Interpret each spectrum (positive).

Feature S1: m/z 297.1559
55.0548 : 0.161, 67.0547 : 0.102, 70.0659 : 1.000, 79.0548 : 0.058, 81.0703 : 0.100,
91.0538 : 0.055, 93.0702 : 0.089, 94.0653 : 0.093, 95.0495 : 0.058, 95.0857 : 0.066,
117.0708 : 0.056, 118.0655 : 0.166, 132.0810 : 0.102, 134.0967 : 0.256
Fragments with one fitting formula: 134.0967 C9H12N+, 132.0810 C9H10N+, 118.0655 C8H8N+, 95.0857 C7H11+, 95.0495 C6H7O+, 94.0653 C6H8N+, 93.0702 C7H9+, 81.0703 C6H9+, 79.0548 C6H7+, 67.0547 C5H7+, 55.0548 C4H7+. No confident formula. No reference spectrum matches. tR 362 s.

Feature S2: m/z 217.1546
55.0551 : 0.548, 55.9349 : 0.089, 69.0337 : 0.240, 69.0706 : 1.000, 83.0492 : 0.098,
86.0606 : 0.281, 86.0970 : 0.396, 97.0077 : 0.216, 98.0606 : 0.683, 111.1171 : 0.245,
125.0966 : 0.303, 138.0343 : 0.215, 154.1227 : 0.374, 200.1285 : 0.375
Likely formula C10H20N2O3 ([M+H]+, ion C10H21N2O3+). (p = 0.84). tR 353 s.
Fragment ions: 55.0551: C4H7+; 69.0337: C4H5O+; 69.0706: C5H9+; 83.0492: C5H7O+; 86.0606: C4H8NO+; 86.0970: C5H12N+; 98.0606: C5H8NO+; 111.1171: C8H15+; 125.0966: C8H13O+; 154.1227: C9H16NO+; 200.1285: C10H18NO3+

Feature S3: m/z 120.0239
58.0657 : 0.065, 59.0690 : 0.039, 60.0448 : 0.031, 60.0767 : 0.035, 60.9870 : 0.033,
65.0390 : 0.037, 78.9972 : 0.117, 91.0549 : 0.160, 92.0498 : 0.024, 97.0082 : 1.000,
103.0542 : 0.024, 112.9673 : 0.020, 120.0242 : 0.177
No confident formula. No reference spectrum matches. tR 346 s.

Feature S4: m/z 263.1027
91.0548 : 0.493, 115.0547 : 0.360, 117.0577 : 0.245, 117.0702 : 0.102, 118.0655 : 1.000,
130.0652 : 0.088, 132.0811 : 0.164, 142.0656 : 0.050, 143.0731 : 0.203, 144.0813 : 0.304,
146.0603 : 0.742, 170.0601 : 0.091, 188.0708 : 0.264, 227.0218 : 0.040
[M+H]+ of C13H14N2O4; a weak lead is Konbamidin, O=C(O)CNC(Cc1c[nH]c2ccccc12)C(=O)O or something close to it. (p = 0.58). tR 344 s.
Fragment ions: 91.0548: C7H7+; 115.0547: C9H7+; 117.0577: C8H7N+•; 117.0702: C9H9+; 118.0655: C8H8N+; 130.0652: C9H8N+; 132.0811: C9H10N+; 142.0656: C10H8N+; 143.0731: C10H9N+•; 144.0813: C10H10N+; 146.0603: C9H8NO+; 170.0601: C11H8NO+; 188.0708: C11H10NO2+
Chance of each structure for C13H14N2O4 [M+H]+: Konbamidin, O=C(O)CNC(Cc1c[nH]c2ccccc12)C(=O)O: 0.32; something else: 0.68

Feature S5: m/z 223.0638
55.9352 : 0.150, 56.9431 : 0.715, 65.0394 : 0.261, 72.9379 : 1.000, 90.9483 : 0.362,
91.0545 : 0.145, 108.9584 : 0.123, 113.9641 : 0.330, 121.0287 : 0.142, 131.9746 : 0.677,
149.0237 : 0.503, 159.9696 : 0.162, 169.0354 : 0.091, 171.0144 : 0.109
Reads as iron adduct ion (FeC8H15N4+). (p = 0.82). tR 345 s.

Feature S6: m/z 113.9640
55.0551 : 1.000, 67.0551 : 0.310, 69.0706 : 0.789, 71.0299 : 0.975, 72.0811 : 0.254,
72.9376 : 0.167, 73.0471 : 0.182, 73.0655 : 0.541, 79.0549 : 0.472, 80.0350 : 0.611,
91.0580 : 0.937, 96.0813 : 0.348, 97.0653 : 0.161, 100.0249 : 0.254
No confident formula. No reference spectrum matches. tR 346 s.

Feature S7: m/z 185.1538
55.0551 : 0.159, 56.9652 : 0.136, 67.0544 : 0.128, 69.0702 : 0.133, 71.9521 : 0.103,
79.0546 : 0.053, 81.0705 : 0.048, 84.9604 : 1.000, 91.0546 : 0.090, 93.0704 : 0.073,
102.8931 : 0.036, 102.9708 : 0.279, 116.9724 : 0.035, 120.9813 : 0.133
Likely formula C11H20O2 ([M+H]+, ion C11H21O2+). Some main peaks are unassigned, so the spectrum may be mixed. tR 361 s.

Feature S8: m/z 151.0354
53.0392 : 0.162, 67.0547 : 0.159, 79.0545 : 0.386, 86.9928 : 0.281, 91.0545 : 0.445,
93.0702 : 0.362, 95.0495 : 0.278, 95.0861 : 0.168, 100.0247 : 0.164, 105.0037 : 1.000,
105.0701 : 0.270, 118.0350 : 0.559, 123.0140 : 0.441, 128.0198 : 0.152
Fragments with one fitting formula: 95.0495 C6H7O+, 79.0545 C6H7+, 67.0547 C5H7+. No confident formula. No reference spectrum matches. tR 361 s.

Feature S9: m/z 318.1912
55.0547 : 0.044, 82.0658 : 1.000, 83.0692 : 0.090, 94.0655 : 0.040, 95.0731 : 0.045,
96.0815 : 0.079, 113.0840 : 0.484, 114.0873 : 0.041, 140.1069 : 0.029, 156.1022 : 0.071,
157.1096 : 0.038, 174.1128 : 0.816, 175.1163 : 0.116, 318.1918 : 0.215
[M+H]+ of C15H27NO6; a weak lead is CC(C)C(O)(C(=O)OCC1CC[N+]2([O-])CCC(O)C12)C(C)O or something close to it. (p = 0.52). tR 362 s.
Fragment ions: 55.0547: C4H7+; 82.0658: C5H8N+; 96.0815: C6H10N+; 156.1022: C8H14NO2+; 174.1128: C8H16NO3+; 318.1918: C15H28NO6+ precursor
Chance of each structure for C15H27NO6 [M+H]+: CC(C)C(O)(C(=O)OCC1CC[N+]2([O-])CCC(O)C12)C(C)O: 0.31; CC(C)C(O)(C(=O)OC1CC[N+]2([O-])CCC(CO)C12)C(C)O: 0.15; something else: 0.54

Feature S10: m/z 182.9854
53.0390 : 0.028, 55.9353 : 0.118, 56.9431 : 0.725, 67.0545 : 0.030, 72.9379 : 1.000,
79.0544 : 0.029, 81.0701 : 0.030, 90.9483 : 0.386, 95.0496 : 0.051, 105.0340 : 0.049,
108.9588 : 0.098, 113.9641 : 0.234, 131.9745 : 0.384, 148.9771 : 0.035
Likely inorganic or metal-containing ion. (p = 0.80). tR 361 s.

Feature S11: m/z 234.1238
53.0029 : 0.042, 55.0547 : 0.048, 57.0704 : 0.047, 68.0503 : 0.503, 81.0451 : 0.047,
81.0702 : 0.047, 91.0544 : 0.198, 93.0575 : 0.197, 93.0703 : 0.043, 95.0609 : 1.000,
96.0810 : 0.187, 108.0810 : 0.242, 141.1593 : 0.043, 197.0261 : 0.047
Likely formula C12H15N3O2 ([M+H]+, ion C12H16N3O2+). (p = 0.87). tR 356 s.
Fragment ions: 53.0029: C3HO+; 55.0547: C4H7+; 57.0704: C4H9+; 68.0503: C4H6N+; 81.0451: C4H5N2+; 81.0702: C6H9+; 91.0544: C7H7+; 93.0575: C6H7N+•; 93.0703: C7H9+; 95.0609: C5H7N2+; 96.0810: C6H10N+; 108.0810: C7H10N+
Chance of each structure for C12H15N3O2 [M+H]+: Cc1ccc(C)n1C(Cc1cnc[nH]1)C(=O)O: 0.30; Cc1cc(C(=O)O)c(C)n1CCc1cnc[nH]1: 0.11; something else: 0.59

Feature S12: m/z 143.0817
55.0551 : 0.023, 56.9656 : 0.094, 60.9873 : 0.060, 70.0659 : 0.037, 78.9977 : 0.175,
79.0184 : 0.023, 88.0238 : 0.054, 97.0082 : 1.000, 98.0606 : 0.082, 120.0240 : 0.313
Ion formula probably C6H11N2O2+. Some main peaks are unassigned, so the spectrum may be mixed. tR 359 s.

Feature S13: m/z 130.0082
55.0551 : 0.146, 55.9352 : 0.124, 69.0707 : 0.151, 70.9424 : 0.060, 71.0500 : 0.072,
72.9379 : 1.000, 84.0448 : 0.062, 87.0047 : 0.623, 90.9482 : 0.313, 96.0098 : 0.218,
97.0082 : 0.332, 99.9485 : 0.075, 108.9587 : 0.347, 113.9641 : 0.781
No confident formula. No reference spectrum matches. tR 346 s.

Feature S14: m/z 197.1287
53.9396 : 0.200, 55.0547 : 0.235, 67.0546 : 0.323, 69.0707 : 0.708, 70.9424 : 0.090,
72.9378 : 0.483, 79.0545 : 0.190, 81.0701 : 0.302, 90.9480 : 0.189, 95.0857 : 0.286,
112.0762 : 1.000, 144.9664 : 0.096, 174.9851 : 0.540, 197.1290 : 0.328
Ion formula probably C10H17N2O2+. (p = 0.66). tR 353 s.
Fragment ions: 55.0547: C4H7+; 67.0546: C5H7+; 69.0707: C5H9+; 79.0545: C6H7+; 81.0701: C6H9+; 95.0857: C7H11+; 112.0762: C6H10NO+; 197.1290: C10H17N2O2+ precursor

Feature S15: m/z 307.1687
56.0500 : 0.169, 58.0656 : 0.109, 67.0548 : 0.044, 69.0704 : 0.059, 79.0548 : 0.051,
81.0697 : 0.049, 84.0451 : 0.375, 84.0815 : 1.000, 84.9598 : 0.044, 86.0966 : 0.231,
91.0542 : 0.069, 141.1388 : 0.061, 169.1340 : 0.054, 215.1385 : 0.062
Ion formula probably C13H27N2O4S+. (p = 0.58). tR 346 s.
Fragment ions: 56.0500: C3H6N+; 58.0656: C3H8N+; 67.0548: C5H7+; 69.0704: C5H9+; 79.0548: C6H7+; 81.0697: C6H9+; 84.0451: C4H6NO+; 84.0815: C5H10N+; 86.0966: C5H12N+; 91.0542: C7H7+; 141.1388: C8H17N2+; 169.1340: C9H17N2O+

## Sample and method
Acquired on: Thermo-Fisher Q-Orbitrap MS/MS
Study design: Non-targeted UHPLC-Q-Exactive screening of pyrrolizidine alkaloids in Chinese medicinal plants. Runs are plant extracts.
Preparation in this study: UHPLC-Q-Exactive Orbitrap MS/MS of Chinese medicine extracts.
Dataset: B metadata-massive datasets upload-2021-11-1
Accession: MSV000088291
